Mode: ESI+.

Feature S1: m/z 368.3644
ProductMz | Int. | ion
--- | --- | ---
368.3637 | 53.5 | precursor
366.3426 | 3.6 | 
323.3036 | 4.0 | 
278.2459 | 3.1 | 
216.2450 | 5.8 | 
151.1106 | 3.8 | 
126.1273 | 12.2 | C8H16N+
101.1134 | 3.7 | 
100.1124 | 100.0 | C6H14N+
Assignment: Ion C22H46N3O+, likely [M+H]+ of C22H45N3O; structure open. Confidence 0.75. RT 223 s.
Chance of each structure for C22H45N3O [M+H]+: C=CCCCCCCCC(=O)N(CCCCN(C)C)CCCCN(C)C (in silico): 0.20; something else: 0.80

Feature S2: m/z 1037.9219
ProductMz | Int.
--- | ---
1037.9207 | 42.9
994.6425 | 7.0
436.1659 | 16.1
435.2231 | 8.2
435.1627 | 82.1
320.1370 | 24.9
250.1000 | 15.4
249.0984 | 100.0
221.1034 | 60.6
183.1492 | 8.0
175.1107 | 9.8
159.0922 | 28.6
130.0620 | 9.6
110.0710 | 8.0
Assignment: Small ions: 110.0710 C5H8N3+. RT 229 s.

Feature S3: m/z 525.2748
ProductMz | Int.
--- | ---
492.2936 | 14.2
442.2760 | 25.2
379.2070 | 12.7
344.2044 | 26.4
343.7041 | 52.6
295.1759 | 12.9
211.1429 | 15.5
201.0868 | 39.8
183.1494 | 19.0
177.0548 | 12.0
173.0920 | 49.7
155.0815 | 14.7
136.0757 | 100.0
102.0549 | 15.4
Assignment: Small ions: 173.0920 C7H13N2O3+, 155.0815 C7H11N2O2+, 136.0757 C8H10NO+, 102.0549 C4H8NO2+. RT 210 s.

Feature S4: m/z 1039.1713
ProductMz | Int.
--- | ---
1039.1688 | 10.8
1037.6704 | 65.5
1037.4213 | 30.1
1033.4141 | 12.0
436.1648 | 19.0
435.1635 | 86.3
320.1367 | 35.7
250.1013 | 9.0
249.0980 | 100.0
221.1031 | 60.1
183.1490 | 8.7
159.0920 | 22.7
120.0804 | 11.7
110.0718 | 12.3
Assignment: Small ions: 159.0920 C10H11N2+, 120.0804 C8H10N+. RT 229 s.

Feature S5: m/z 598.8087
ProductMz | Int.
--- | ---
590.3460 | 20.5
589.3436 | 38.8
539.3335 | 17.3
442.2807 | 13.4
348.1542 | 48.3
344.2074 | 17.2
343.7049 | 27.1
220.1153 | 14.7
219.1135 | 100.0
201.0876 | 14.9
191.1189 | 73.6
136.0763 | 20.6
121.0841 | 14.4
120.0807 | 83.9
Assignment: Small ions: 136.0763 C8H10NO+, 120.0807 C8H10N+. RT 225 s.

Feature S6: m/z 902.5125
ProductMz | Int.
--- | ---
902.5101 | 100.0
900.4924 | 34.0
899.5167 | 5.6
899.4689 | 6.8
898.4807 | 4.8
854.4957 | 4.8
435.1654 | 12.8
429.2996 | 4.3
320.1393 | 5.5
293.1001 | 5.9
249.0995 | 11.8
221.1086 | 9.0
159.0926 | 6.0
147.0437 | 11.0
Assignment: No annotation. RT 227 s.

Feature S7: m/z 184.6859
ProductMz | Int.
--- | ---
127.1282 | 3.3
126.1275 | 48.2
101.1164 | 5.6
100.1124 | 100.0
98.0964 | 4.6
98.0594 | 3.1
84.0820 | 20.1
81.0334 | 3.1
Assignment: No confident match or formula. RT 223 s.

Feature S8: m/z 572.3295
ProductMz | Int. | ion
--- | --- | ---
356.2183 | 3.5 | 
328.2218 | 6.7 | C16H30N3O4+
260.1081 | 6.1 | 
243.1341 | 28.0 | C11H19N2O4+
226.1244 | 4.1 | 
225.1244 | 39.5 | C11H17N2O3+
218.1235 | 17.7 | 
217.1192 | 100.0 | C9H17N2O4+
197.1293 | 4.7 | C10H17N2O2+
149.0722 | 3.2 | 
147.0457 | 5.0 | 
129.1004 | 4.9 | 
86.0976 | 29.3 | 
70.0649 | 4.1 | C4H8N+
Assignment: Ion C26H46N5O9+, likely [M+H]+ of C26H45N5O9; structure open. Confidence 0.82. RT 218 s.

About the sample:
Organism or sample type: Solanum tuberosum
MS platform: maXis
Preparation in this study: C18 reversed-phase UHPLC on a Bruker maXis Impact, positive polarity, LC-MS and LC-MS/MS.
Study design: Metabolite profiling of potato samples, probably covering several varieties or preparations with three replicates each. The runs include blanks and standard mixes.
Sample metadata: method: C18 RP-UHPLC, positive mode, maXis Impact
Data set: Food potato 2018
MassIVE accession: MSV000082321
